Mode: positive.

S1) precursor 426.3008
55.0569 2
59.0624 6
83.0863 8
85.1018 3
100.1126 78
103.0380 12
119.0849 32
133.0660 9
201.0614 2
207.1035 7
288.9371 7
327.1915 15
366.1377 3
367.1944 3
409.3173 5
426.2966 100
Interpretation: Formula candidates: C27H40NO3+ 0.52. If right, neutral C27H39NO3, [M+H]+. Under C27H40NO3+: peaks explained: 207.1035 C12H15O3+, 133.0660 C9H9O+, 119.0849 C9H11+, 100.1126 C6H14N+, 83.0863 C6H11+. Observed at 1.6 min.

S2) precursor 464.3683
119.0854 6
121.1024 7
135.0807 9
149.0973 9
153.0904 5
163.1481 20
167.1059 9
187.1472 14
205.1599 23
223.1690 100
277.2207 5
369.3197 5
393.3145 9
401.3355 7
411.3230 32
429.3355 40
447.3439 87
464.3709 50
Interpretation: C28H50NO4+; most likely C28H46O4 as [M+NH4]+. No structure assigned. Observed at 1.8 min.
Peaks: 119.0854 C9H11+; 121.1024 C9H13+; 135.0807 C9H11O+; 149.0973 C10H13O+; 153.0904 C9H13O2+; 163.1481 C12H19+; 167.1059 C10H15O2+; 205.1599 C14H21O+; 223.1690 C14H23O2+; 393.3145 C28H41O+ (loss of H9NO3); 429.3355 C28H45O3+ (loss of H2O + NH3); 464.3709 C28H50NO4+ (precursor)

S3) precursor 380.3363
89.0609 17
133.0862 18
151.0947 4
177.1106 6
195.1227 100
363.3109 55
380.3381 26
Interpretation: Likely 3,6,9,12-Tetraoxatetracosan-1-ol, CCCCCCCCCCCCOCCOCCOCCOCCO or a close isomer (C20H42O5, [M+NH4]+). Class: Organooxygen compounds. Observed at 1.9 min.
Peaks: 195.1227 C8H19O5+; 363.3109 C20H43O5+ (loss of NH3); 380.3381 C20H46NO5+ (precursor)
Structure candidates for C20H42O5 [M+NH4]+, most likely first: 3,6,9,12-Tetraoxatetracosan-1-ol, CCCCCCCCCCCCOCCOCCOCCOCCO (0.79); 2-[2-[2-[2-(3-methylundecoxy)ethoxy]ethoxy]ethoxy]ethanol, CCCCCCCCC(C)CCOCCOCCOCCOCCO (0.04); other (0.17)

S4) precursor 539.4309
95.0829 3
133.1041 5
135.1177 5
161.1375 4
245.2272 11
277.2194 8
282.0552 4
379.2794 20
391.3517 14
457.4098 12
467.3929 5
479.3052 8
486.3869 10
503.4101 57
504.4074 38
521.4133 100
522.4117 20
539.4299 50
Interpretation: Neutral losses: 2 H2O to 503.4101. Low-mass fragments fit 135.1177 C10H15+. Observed at 1.7 min.

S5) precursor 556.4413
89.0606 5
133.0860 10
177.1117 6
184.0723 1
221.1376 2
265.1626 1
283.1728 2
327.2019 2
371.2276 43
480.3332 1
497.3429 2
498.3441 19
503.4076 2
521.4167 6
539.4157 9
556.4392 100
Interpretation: [M+NH4]+ of C28H58O9; a weak lead is Octaethylene glycol monododecyl ether, CCCCCCCCCCCCOCCOCCOCCOCCOCCOCCOCCOCCO or something close to it. Class: Organooxygen compounds. Observed at 1.7 min.
Peaks: 89.0606 C4H9O2+; 133.0860 C6H13O3+; 177.1117 C8H17O4+; 371.2276 C16H35O9+; 539.4157 C28H59O9+ (loss of NH3); 556.4392 C28H62NO9+ (precursor)
Structure candidates for C28H58O9 [M+NH4]+, most likely first: Octaethylene glycol monododecyl ether, CCCCCCCCCCCCOCCOCCOCCOCCOCCOCCOCCOCCO (0.69); other (0.31)

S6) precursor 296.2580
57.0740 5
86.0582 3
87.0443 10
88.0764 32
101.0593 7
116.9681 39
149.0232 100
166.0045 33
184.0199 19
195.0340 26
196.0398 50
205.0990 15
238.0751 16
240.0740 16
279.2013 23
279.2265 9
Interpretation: Low-mass fragments fit 88.0764 C4H10NO+, 87.0443 C4H7O2+. Observed at 1.6 min.

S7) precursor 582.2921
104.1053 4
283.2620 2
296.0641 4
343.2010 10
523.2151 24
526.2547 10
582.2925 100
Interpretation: Tentative composition C28H50KNO7P+. Another ion of the same compound would help confirm this. Observed at 1.4 min.

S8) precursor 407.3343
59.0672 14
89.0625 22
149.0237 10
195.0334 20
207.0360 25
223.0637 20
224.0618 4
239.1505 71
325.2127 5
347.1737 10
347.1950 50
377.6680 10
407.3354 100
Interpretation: Composition C22H47O6+; not identified further. A better scan would help confirm this. Observed at 1.9 min.

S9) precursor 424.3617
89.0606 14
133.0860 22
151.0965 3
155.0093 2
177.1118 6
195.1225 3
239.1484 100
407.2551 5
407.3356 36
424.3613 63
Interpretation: Likely Laureth-5, CCCCCCCCCCCCOCCOCCOCCOCCOCCO or a close isomer (C22H46O6, [M+NH4]+). Observed at 1.7 min.
Peaks: 239.1484 C10H23O6+; 407.3356 C22H47O6+ (loss of NH3); 424.3613 C22H50NO6+ (precursor)
Structure candidates for C22H46O6 [M+NH4]+, most likely first: Laureth-5, CCCCCCCCCCCCOCCOCCOCCOCCOCCO (0.78); CCCCCCCCCCC(C)OCCOCCOCCOCCOCCO (0.04); other (0.18)

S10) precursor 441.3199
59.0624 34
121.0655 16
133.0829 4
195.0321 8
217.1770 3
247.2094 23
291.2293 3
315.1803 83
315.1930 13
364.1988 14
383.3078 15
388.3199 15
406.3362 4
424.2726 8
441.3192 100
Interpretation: C25H45O6+; most likely C25H44O6 as [M+H]+. No structure assigned. A better scan would help confirm this. Observed at 1.6 min.
Peaks: 121.0655 C8H9O+; 315.1803 C16H27O6+; 441.3192 C25H45O6+ (precursor)
Structure candidates for C25H44O6 [M+H]+, most likely first: CCCCCCC(C)(C)c1ccc(OCCOCCOCCOCCOCCO)cc1 (0.30); CCCCCCCCCc1ccc(OCCOCCOCCOCCOCCO)cc1 (0.27); other (0.43)

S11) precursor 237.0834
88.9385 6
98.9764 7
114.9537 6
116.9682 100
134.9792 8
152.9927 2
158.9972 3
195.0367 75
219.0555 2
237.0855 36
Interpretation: Reads as calcium adduct ion (CaC8H21O3S+). Observed at 1.6 min.

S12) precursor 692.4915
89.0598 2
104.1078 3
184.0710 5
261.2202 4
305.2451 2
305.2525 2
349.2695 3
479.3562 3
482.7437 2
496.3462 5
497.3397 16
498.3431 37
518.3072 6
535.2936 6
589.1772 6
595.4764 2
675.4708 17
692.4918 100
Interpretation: Neutral losses: NH3 to 675.4708. Low-mass fragments fit 104.1078 C5H14NO+, 89.0598 C4H9O2+. Observed at 1.7 min.

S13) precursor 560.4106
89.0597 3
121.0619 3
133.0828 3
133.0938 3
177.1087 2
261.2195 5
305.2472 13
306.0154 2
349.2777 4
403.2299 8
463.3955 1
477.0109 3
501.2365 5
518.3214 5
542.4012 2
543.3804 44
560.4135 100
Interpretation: Formula candidates: C29H58N3O5S+ 0.08. Low-mass fragments fit 89.0597 C4H9O2+. Observed at 1.7 min.

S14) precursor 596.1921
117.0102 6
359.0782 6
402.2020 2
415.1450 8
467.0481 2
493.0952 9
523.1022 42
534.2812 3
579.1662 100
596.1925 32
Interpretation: Formula candidates: C28H37BrF2N3O4+ 0.14. Neutral losses: NH3 to 579.1662. Observed at 1.5 min.

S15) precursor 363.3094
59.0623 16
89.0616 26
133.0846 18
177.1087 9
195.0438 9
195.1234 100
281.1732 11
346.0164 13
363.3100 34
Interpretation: [M+H]+ of C20H42O5; a weak lead is 3,6,9,12-Tetraoxatetracosan-1-ol, CCCCCCCCCCCCOCCOCCOCCOCCO or something close to it. A better scan would help confirm this. Observed at 1.9 min.
Peaks: 195.1234 C8H19O5+; 363.3100 C20H43O5+ (precursor)
Structure candidates for C20H42O5 [M+H]+, most likely first: 3,6,9,12-Tetraoxatetracosan-1-ol, CCCCCCCCCCCCOCCOCCOCCOCCO (0.38); 2-[2-[2-[2-(2-methylundecoxy)ethoxy]ethoxy]ethoxy]ethanol, CCCCCCCCCC(C)COCCOCCOCCOCCO (0.04); 2-[2-[2-[2-(3-methylundecoxy)ethoxy]ethoxy]ethoxy]ethanol, CCCCCCCCC(C)CCOCCOCCOCCOCCO (0.04); 2-[2-[2-(2-dodecan-2-yloxyethoxy)ethoxy]ethoxy]ethanol, CCCCCCCCCCC(C)OCCOCCOCCOCCO (0.03); 2-[2-[2-[2-(3-ethyldecoxy)ethoxy]ethoxy]ethoxy]ethanol, CCCCCCCC(CC)CCOCCOCCOCCOCCO (0.03); other (0.48)

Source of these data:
Species: Homo sapiens
Clinical group: bipolar disorder (type I)
Method: positive mode QTOF
Material: fasted plasma
Project: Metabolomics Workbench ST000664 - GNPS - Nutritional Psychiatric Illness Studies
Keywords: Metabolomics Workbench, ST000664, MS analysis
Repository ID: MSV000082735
